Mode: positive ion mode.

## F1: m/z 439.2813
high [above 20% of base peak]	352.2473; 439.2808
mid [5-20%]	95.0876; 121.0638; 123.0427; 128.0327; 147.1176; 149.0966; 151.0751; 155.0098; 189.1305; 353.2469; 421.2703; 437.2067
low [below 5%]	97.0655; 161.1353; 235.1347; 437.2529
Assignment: Best ion formula, uncertain: C21H40N2NaO6+. This ion alone may not settle the call. Confidence 0.68. Elutes at 381 s.
Peak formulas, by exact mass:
- 439.2808 precursor
- 421.2703 C21H38N2NaO5+ (loss of H2O)
- 353.2469 C19H33N2O4+ (loss of C2H7NaO2)
- 235.1347 C14H19O3+
- 149.0966 C10H13O+
- 147.1176 C11H15+
- 97.0655 C6H9O+
- 95.0876 C7H11+

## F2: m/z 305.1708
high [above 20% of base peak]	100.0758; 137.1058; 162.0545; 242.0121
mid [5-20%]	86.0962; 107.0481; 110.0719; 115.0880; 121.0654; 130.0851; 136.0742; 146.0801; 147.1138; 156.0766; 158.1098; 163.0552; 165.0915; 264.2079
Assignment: Ion C13H25N2O6+, likely [M+H]+ of C13H24N2O6; structure open. A better scan would help confirm this. Confidence 0.80. Elutes at 89 s.
Peak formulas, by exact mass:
- 165.0915 C10H13O2+
- 162.0545 C9H8NO2+
- 147.1138 C6H15N2O2+
- 146.0801 C6H12NO3+
- 137.1058 C8H13N2+
- 136.0742 C8H10NO+
- 130.0851 C6H12NO2+
- 121.0654 C8H9O+
- 115.0880 C5H11N2O+
- 107.0481 C7H7O+
- 100.0758 C5H10NO+
- 86.0962 C5H12N+

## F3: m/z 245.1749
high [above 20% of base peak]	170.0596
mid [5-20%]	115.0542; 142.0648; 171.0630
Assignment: Ion formula C13H25O4+; adduct and structure open. A better scan would help confirm this. Much of the strong signal is not assigned to this ion. Elutes at 213 s.

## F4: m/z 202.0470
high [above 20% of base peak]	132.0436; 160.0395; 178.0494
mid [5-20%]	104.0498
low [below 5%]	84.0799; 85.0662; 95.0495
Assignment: [M+Na]+ of C9H9NO3; best candidate, uncertain: Hippuric acid, O=C(O)CNC(=O)c1ccccc1. This ion alone may not settle the call. Confidence 0.57. Elutes at 111 s.
Peak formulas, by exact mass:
- 160.0395 C9H6NO2+ (loss of H3NaO)
- 104.0498 C7H6N+ (loss of C2H3NaO3)
- 95.0495 C6H7O+

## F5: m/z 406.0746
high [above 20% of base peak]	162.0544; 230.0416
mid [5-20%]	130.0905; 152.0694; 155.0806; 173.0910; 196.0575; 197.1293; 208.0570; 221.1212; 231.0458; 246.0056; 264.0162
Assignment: Ion C16H17NNaO10+, likely [M+Na]+ of C16H17NO10; structure open. This ion alone may not settle the call. Confidence 0.78. Elutes at 131 s.
Peak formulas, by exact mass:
- 264.0162 C11H6NO7+
- 230.0416 C10H9NNaO4+
- 208.0570 C8H11NNaO4+
- 196.0575 C7H11NNaO4+

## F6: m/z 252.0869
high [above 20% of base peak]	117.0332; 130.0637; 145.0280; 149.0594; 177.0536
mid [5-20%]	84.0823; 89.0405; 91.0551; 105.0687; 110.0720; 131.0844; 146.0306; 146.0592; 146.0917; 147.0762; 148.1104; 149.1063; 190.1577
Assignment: [M+H]+ of C12H13NO5; best candidate, uncertain: N-feruloylglycine, COc1cc(C=CC(=O)NCC(=O)O)ccc1O. Confidence 0.56. Elutes at 179 s.
Ranked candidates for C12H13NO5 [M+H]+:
- N-feruloylglycine, COc1cc(C=CC(=O)NCC(=O)O)ccc1O 56%
- not listed 44%
Peak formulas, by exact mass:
- 177.0536 C10H9O3+ (loss of C2H5NO2)
- 149.0594 C9H9O2+
- 146.0592 C9H8NO+
- 145.0280 C9H5O2+
- 131.0844 C10H11+
- 130.0637 C9H8N+
- 117.0332 C8H5O+
- 105.0687 C8H9+
- 91.0551 C7H7+
- 89.0405 C7H5+
- 84.0823 C5H10N+

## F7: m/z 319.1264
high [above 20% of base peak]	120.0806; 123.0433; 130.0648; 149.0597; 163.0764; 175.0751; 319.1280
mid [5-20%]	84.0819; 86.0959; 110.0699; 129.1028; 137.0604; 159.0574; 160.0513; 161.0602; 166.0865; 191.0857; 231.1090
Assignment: Tentative formulas, best first: C17H17F2N2O2+ (score 0.11, explains 96%). Fragments with one fitting formula: 86.0959 C5H12N+, 84.0819 C5H10N+. Commonly read as 84.0819 (lysine or pipecolate immonium), though other structures fit. Elutes at 181 s.

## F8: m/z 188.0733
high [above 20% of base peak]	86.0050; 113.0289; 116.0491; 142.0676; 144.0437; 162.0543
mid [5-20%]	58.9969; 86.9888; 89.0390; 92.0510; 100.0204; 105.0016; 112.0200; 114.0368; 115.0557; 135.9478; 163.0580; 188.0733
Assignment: Ion C8H14NO2S+, likely [M+H]+ of C8H13NO2S; structure open. Likely class: Carboxylic acids and derivatives. Confidence 0.86. Elutes at 132 s.
Ranked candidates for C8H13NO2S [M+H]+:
- 2-butan-2-yl-4,5-dihydro-1,3-thiazole-4-carboxylic acid, CCC(C)C1=NC(C(=O)O)CS1 45%
- CCCCC1=NC(C(=O)O)CS1 (in silico) 5%
- CCC1(C)C=NC(C(=O)O)CS1 (in silico) 3%
- not listed 47%
Peak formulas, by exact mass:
- 188.0733 precursor
- 142.0676 C7H12NS+ (loss of CH2O2)
- 116.0491 C8H6N+ (loss of H8O2S)
- 114.0368 C5H8NS+ (loss of C3H6O2)
- 112.0200 C5H6NS+ (loss of C3H8O2)
- 105.0016 C3H5O2S+ (loss of C5H9N)
- 100.0204 C4H6NS+ (loss of C4H8O2)
- 92.0510 C6H6N+ (loss of C2H8O2S)
- 89.0390 C7H5+ (loss of CH9NO2S)
- 86.9888 C3H3OS+
- 86.0050 C3H4NS+
- 58.9969 C2H3S+

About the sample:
Sample origin: Mus musculus
Mass spectrometer: maXis
Preparation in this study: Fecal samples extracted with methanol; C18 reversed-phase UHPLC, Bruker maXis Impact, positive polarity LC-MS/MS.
Run details: method: C18 RP-UHPLC, positive mode, maXis Impact; material: feces; extract: methanol
Study: SEED Mouse Fecal
Keywords: mouse, fecal, SEED
